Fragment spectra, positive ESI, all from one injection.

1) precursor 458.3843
very strong (> 70 %): m/z 270.2433 [C16H32NO2+ (C10H20O3 lost)]
medium (10–30 %): m/z 87.0432 [C4H7O2+], 118.1219 [C6H16NO+], 288.2502, 458.3859 [precursor]
weak (≤ 10 %): m/z 83.0850 [C6H11+], 86.0587, 153.1206, 195.0316, 253.2180, 271.2455, 272.2501, 313.2094, 337.0893, 354.2244, 439.2668, 441.3858, 456.3573
Assignment: Best ion formula, uncertain: C26H52NO5+. (p = 0.81). Observed at 411 s.

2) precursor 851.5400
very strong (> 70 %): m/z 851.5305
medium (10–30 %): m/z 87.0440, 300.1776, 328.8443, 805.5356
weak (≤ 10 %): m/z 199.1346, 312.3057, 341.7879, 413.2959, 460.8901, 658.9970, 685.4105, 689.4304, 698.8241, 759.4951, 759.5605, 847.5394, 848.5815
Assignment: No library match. No confident formula. Neutral losses: CH2O2 to 805.5356. Fragments with one fitting formula: 87.0440 C4H7O2+. Observed at 415 s.

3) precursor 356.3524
very strong (> 70 %): m/z 338.3407 [C22H44NO+ (H2O lost)]
medium (10–30 %): m/z 313.2874, 331.2974, 354.3170
weak (≤ 10 %): m/z 79.0092, 85.0984, 96.0157, 117.0715, 121.1027, 198.2174, 240.2454, 253.1786, 303.3035 [C22H39+ (2 H2O + NH3 lost)], 310.3108 [C20H40NO+ (C2H6O lost)], 321.3130 [C22H41O+ (H2O + NH3 lost)], 334.2953, 339.3422, 350.3114
Assignment: Likely formula C22H45NO2 ([M+H]+, ion C22H46NO2+). (p = 0.83). Observed at 425 s.

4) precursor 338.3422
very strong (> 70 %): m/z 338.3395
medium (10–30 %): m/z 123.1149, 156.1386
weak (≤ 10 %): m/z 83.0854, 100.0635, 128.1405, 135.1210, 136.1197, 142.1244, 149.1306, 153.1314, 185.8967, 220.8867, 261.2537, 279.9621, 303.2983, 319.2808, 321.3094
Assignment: Best ion formula, uncertain: C22H44NO+. Observed at 426 s.

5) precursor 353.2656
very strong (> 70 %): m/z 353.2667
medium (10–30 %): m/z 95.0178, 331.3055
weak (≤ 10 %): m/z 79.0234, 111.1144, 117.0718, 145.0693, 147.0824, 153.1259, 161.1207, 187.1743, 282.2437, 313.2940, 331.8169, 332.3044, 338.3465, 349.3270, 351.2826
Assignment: The ion is C19H38NaO4+. This ion alone may not settle the call. Observed at 430 s.

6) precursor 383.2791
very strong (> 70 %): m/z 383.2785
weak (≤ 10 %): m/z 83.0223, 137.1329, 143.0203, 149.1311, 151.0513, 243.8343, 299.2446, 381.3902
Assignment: Best ion formula, uncertain: C22H39O5+. This scan alone may not settle the call. Observed at 440 s.

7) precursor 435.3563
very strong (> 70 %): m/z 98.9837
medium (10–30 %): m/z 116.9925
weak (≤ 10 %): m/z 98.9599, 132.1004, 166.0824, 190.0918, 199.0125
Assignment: Tentatively 2-amino-6-(octadecanoylamino)hexanoic acid, CCCCCCCCCCCCCCCCCC(=O)NCCCCC(N)C(=O)O or a related isomer (C24H48N2O3, [M+Na]+). This scan alone may not settle the call. (p = 0.54). Observed at 453 s.
Possible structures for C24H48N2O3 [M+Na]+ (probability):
- 2-amino-6-(octadecanoylamino)hexanoic acid, CCCCCCCCCCCCCCCCCC(=O)NCCCCC(N)C(=O)O 54%
- something else 46%

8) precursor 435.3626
very strong (> 70 %): m/z 98.9833 [H4O4P+]
medium (10–30 %): m/z 116.9919
weak (≤ 10 %): m/z 265.8885, 267.0979, 267.1713 [C12H28O4P+ (C12H24 lost)], 349.2107, 397.2716, 399.3260, 433.2560
Assignment: Tentatively Tris(2-ethylhexyl)phosphate, CCCCC(CC)COP(=O)(OCC(CC)CCCC)OCC(CC)CCCC (C24H51O4P, [M+H]+). Class: Organic phosphoric acids and derivatives. (p = 0.67). Observed at 453 s.
Possible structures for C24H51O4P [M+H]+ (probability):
- Tris(2-ethylhexyl)phosphate, CCCCC(CC)COP(=O)(OCC(CC)CCCC)OCC(CC)CCCC 67%
- dodecyl dihexyl phosphate, CCCCCCCCCCCCOP(=O)(OCCCCCC)OCCCCCC 5%
- something else 28%

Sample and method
Mass spectrometer: maXis
Study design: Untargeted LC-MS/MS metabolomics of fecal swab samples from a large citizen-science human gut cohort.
Run type: blank
Data set: AmericanGut3K dataset
Tags: Fecal
